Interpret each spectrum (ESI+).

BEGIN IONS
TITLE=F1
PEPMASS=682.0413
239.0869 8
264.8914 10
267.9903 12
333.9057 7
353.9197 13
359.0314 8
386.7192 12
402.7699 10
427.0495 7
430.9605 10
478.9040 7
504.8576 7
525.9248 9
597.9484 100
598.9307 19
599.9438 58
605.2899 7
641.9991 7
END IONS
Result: Likely inorganic or metal-containing ion. Estimated probability 0.65. tR 71 s.

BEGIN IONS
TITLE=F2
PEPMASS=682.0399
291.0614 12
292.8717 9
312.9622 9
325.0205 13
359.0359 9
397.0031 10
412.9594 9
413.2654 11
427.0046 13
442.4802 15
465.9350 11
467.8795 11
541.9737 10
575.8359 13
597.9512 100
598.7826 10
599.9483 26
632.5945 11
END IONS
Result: Likely inorganic or metal-containing ion. Estimated probability 0.65. tR 76 s.

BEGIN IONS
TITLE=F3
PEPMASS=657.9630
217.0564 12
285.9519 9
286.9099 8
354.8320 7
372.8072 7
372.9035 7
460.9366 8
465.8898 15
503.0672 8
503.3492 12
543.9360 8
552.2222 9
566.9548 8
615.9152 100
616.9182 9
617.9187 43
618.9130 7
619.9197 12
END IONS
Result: Likely inorganic or metal-containing ion. Estimated probability 0.65. tR 77 s.

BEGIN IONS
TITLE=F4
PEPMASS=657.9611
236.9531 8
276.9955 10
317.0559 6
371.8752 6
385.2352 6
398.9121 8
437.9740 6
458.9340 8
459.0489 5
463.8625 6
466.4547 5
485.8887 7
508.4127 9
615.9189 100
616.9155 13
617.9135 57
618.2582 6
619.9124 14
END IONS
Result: Likely inorganic or metal-containing ion. Estimated probability 0.65. tR 77 s.

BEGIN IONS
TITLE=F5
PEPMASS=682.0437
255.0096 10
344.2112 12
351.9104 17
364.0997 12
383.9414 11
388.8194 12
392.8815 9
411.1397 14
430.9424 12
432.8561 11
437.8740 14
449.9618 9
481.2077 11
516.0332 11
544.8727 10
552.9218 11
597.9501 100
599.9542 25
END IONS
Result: Likely inorganic or metal-containing ion. Estimated probability 0.65. tR 88 s.

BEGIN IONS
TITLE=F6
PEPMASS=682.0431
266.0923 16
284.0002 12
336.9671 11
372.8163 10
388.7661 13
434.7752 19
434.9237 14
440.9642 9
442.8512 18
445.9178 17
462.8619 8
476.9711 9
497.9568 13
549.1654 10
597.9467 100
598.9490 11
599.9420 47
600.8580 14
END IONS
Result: Likely inorganic or metal-containing ion. Estimated probability 0.65. tR 106 s.

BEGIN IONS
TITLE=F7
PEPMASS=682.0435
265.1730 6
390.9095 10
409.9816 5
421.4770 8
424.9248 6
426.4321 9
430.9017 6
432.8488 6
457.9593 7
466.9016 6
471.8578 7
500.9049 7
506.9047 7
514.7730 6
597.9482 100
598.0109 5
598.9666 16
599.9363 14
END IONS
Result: Likely inorganic or metal-containing ion. Estimated probability 0.65. tR 108 s.

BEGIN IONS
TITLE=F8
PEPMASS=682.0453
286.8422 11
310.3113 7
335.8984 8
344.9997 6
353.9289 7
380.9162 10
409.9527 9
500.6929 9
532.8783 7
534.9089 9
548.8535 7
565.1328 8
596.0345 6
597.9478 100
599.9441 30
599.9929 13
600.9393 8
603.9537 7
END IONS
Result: Likely inorganic or metal-containing ion. Estimated probability 0.65. tR 117 s.

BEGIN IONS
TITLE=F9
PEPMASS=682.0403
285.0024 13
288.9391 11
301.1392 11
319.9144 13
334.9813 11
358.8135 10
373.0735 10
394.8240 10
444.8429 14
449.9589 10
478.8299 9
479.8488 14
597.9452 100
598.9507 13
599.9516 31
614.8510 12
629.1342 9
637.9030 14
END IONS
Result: Likely inorganic or metal-containing ion. Estimated probability 0.65. tR 139 s.

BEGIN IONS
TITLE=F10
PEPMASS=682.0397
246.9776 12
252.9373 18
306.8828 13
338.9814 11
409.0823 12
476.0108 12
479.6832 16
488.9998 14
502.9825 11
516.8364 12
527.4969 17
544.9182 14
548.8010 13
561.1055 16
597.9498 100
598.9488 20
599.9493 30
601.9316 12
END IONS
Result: Likely inorganic or metal-containing ion. Estimated probability 0.65. tR 203 s.

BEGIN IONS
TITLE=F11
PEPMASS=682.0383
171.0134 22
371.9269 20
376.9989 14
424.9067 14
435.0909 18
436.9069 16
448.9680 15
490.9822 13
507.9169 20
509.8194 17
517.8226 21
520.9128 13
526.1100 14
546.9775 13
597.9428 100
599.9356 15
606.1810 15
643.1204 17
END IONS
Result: Likely inorganic or metal-containing ion. Estimated probability 0.65. tR 219 s.

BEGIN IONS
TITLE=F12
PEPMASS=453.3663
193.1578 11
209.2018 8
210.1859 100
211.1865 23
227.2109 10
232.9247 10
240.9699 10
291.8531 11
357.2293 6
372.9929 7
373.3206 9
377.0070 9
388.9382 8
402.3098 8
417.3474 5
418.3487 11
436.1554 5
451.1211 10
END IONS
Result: Best ion formula, uncertain: C26H49N2O4+. This scan alone may not settle the call. Estimated probability 0.69. tR 338 s.

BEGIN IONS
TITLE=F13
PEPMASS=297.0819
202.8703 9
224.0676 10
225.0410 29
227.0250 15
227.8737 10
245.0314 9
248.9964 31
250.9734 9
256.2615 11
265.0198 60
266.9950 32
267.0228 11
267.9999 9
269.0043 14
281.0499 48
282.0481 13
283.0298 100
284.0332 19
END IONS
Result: Likely siloxane background ion. This scan alone may not settle the call. Estimated probability 0.93. tR 370 s.

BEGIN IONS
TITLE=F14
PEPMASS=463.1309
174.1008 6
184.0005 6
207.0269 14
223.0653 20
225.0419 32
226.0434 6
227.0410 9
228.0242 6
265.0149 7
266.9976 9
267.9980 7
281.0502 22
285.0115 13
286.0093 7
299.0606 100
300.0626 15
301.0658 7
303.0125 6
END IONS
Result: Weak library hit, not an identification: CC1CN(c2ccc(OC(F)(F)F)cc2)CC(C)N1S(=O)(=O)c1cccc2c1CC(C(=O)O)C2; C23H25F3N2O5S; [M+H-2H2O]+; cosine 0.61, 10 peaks. No confident formula. tR 469 s.

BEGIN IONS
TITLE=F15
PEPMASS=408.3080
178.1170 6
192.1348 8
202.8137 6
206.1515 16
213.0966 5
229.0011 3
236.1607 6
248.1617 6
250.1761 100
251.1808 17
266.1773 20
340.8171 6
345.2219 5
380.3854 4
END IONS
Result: Best ion formula, uncertain: C22H43NNaO4+. This scan alone may not settle the call. tR 502 s.

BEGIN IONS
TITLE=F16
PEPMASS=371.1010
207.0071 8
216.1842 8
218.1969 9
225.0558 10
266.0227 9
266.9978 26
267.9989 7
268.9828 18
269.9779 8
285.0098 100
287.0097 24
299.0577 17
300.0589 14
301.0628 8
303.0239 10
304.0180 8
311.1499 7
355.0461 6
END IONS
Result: Likely siloxane background ion. Estimated probability 0.95. tR 511 s.

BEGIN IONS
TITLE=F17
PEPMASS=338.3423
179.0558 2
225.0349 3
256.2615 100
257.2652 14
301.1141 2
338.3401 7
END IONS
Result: The ion is C22H44NO+. This scan alone may not settle the call. tR 547 s.

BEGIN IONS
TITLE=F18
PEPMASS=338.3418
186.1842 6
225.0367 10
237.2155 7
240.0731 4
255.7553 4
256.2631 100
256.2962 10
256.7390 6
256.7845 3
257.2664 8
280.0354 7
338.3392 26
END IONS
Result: Best ion formula, uncertain: C22H44NO+. Estimated probability 0.79. tR 548 s.
Ranked candidates for C22H43NO [M+H]+: N-cyclohexylhexadecanamide, CCCCCCCCCCCCCCCC(=O)NC1CCCCC1: 22%; none of these: 78%

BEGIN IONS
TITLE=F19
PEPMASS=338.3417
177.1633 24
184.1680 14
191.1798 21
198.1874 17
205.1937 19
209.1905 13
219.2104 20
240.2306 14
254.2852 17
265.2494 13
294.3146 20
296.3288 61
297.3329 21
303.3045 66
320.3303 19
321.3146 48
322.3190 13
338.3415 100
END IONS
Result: A weak lead: FA 22:1 amide, C22H43NO, [M+H]+. Estimated probability 0.66. tR 554 s.

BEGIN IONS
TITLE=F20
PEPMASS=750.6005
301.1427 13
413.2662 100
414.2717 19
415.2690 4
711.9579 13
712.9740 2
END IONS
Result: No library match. Tentative formulas, best first: C41H85NO8P+ 0.80. Top candidate: [M+H]+ of C41H84NO8P. tR 558 s.

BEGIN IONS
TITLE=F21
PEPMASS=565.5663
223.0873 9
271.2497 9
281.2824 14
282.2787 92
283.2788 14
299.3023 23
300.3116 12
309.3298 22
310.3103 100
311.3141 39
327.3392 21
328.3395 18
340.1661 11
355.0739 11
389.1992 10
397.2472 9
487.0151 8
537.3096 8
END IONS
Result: [M+H]+ of C36H72N2O2; a weak lead is N-[2-(hexadecanoylamino)ethyl]octadecanamide, CCCCCCCCCCCCCCCCCC(=O)NCCNC(=O)CCCCCCCCCCCCCCC or something close to it. This scan alone may not settle the call. Estimated probability 0.69. tR 568 s.
Ranked candidates for C36H72N2O2 [M+H]+: N-[2-(hexadecanoylamino)ethyl]octadecanamide, CCCCCCCCCCCCCCCCCC(=O)NCCNC(=O)CCCCCCCCCCCCCCC: 69%; none of these: 31%

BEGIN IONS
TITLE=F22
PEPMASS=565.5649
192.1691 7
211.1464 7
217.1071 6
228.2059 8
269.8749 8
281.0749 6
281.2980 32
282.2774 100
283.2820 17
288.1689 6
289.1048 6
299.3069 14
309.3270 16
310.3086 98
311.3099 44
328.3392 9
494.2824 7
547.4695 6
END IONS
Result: The ion is C36H73N2O2+. This scan alone may not settle the call. tR 569 s.

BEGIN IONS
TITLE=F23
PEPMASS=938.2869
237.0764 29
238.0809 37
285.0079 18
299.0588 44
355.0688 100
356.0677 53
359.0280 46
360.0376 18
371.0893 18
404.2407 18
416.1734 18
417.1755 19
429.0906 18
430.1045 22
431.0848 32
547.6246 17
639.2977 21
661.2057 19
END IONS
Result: Likely siloxane background ion. This scan alone may not settle the call. Estimated probability 0.93. tR 580 s.

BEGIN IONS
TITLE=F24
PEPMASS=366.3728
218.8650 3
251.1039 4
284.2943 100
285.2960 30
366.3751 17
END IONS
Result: [M+H]+ of C24H47NO; a weak lead is N-cyclohexyloctadecanamide, CCCCCCCCCCCCCCCCCC(=O)NC1CCCCC1 or something close to it. Estimated probability 0.66. tR 581 s.
Ranked candidates for C24H47NO [M+H]+: N-cyclohexyloctadecanamide, CCCCCCCCCCCCCCCCCC(=O)NC1CCCCC1: 66%; none of these: 34%

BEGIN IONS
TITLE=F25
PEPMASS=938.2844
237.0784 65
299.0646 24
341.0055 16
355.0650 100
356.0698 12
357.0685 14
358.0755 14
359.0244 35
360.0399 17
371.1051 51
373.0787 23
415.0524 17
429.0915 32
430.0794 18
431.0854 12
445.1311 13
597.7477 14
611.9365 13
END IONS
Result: Likely siloxane background ion. This scan alone may not settle the call. Estimated probability 0.93. tR 581 s.

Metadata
MS platform: maXis
Study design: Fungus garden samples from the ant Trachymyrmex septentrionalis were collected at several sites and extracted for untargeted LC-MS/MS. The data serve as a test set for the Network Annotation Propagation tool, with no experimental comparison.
Sample metadata: run type: standard; method: C18 reversed phase, ESI, maXis Q-TOF
Project: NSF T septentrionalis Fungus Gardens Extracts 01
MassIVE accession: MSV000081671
